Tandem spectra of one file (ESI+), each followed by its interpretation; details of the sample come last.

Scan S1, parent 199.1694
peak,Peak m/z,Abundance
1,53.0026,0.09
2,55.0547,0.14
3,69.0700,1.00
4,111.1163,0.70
Small ions: 111.1163 C8H15+, 69.0700 C5H9+, 55.0547 C4H7+. RT = 1060 s

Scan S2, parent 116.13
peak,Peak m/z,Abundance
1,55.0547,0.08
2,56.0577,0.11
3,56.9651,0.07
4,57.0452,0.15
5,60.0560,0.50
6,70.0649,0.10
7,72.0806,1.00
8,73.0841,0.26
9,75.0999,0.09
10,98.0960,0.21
Small ions: 72.0806 C4H10N+. RT = 1059 s

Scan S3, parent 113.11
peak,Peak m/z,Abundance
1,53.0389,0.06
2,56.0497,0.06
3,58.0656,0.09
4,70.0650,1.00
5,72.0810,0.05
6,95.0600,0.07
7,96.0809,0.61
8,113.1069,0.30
No annotation. RT = 1060 s

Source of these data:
Species: Homo sapiens
MS platform: Q Exactive
Preparation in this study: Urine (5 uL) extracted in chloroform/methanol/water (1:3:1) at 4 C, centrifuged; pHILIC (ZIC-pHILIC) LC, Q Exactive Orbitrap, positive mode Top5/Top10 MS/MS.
Sample: method: pHILIC, Q Exactive, positive mode MS/MS; smoking: NonSmoker; extract: chloroform/methanol/water (1:3:1); material: urine; clinical group: resistant hypertension patients
Data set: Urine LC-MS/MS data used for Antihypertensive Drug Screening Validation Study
